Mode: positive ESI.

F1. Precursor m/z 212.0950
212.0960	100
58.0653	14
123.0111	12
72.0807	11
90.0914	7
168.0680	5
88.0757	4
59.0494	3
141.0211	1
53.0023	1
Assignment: Small ions: 90.0914 C4H12NO+, 88.0757 C4H10NO+, 72.0807 C4H10N+, 59.0494 C3H7O+, 58.0653 C3H8N+. Formula: undetermined. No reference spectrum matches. RT 1378 s.

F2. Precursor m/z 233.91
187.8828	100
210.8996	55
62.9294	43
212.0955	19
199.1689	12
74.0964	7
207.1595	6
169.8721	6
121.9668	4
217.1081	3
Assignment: Likely inorganic or metal-containing ion. RT 1381 s.

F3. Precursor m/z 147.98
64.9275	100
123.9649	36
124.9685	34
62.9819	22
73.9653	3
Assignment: Likely inorganic or metal-containing ion. RT 1382 s.

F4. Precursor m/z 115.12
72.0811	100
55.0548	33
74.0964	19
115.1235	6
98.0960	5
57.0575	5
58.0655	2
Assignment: Formula: undetermined. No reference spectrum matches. RT 1383 s.

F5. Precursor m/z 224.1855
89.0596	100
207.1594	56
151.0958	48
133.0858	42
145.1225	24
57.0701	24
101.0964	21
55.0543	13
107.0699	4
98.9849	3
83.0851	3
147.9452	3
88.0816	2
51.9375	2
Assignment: Formula: undetermined. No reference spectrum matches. RT 1383 s.

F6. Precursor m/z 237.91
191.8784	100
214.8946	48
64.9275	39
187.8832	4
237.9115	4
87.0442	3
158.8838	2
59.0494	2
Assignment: Likely inorganic or metal-containing ion. RT 1384 s.

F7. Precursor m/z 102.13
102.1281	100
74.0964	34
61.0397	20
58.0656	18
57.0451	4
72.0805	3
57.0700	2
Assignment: Formula: undetermined. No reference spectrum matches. RT 1386 s.

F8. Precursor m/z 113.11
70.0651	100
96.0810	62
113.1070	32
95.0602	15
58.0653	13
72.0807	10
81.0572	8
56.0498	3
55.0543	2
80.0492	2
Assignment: Formula: undetermined. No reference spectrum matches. RT 1387 s.

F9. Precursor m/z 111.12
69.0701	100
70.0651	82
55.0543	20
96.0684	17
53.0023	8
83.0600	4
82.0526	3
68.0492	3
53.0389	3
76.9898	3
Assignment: Formula: undetermined. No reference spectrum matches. RT 1387 s.

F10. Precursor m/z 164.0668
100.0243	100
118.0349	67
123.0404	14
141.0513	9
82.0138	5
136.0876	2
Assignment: Likely magnesium adduct ion: MgC6H10N3O+. RT 1387 s.

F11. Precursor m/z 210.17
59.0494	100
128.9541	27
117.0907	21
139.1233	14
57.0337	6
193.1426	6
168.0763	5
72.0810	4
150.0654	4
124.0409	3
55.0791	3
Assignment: Small ions: 139.1233 C8H15N2+. Formula: undetermined. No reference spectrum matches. RT 1390 s.

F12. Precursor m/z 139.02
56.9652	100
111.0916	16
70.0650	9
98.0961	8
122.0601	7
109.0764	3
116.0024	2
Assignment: Formula: undetermined. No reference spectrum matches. RT 1390 s.

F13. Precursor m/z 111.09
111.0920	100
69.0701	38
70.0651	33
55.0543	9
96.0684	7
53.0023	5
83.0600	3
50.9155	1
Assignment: Small ions: 83.0600 C4H7N2+, 70.0651 C4H8N+, 69.0701 C5H9+, 55.0543 C4H7+. Possible markers: 70.0651 (proline immonium). Formula: undetermined. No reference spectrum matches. RT 1392 s.

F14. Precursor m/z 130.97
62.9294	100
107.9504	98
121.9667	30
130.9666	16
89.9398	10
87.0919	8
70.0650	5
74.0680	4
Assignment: Likely inorganic or metal-containing ion. RT 1392 s.

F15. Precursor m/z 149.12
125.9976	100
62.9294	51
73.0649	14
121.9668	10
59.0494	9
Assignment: Formula: undetermined. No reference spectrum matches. RT 1393 s.

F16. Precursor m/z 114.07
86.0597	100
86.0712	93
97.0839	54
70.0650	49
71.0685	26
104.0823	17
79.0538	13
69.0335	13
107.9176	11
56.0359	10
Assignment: Formula: undetermined. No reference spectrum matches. RT 1394 s.

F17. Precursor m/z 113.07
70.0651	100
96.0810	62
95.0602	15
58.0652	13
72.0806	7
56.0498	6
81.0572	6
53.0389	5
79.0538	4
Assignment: Small ions: 95.0602 C5H7N2+, 70.0651 C4H8N+, 58.0652 C3H8N+, 56.0498 C3H6N+, 53.0389 C4H5+. Possible markers: 70.0651 (proline immonium). Formula: undetermined. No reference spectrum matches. RT 1395 s.

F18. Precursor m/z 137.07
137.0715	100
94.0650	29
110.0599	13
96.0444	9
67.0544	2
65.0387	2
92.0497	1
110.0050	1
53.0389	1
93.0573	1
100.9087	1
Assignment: Small ions: 110.0599 C6H8NO+, 96.0444 C5H6NO+, 94.0650 C6H8N+, 67.0544 C5H7+, 65.0387 C5H5+. Formula: undetermined. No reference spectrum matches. RT 1396 s.

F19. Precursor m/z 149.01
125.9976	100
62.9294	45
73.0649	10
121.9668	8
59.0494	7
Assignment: Formula: undetermined. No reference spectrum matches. RT 1396 s.

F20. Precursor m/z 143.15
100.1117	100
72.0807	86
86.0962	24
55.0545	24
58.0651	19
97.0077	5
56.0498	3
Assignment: The ion at 72.0807 would be the monomer if this is a proton-bound dimer. Formula: undetermined. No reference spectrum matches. RT 1398 s.

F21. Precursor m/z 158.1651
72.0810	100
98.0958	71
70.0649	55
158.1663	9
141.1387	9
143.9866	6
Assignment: Small ions: 141.1387 C8H17N2+, 72.0810 C4H10N+, 70.0649 C4H8N+. Possible markers: 70.0649 (proline immonium). Formula: undetermined. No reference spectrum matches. RT 1398 s.

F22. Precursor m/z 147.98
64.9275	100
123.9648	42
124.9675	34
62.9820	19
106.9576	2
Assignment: Likely inorganic or metal-containing ion. RT 1398 s.

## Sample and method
Organism or sample type: Homo sapiens
Instrument: Q Exactive
Extract: chloroform/methanol/water (1:3:1)
Clinical group: resistant hypertension patients
Method: pHILIC, Q Exactive, positive mode MS/MS
Smoking: NonSmoker
Material: urine
Dataset: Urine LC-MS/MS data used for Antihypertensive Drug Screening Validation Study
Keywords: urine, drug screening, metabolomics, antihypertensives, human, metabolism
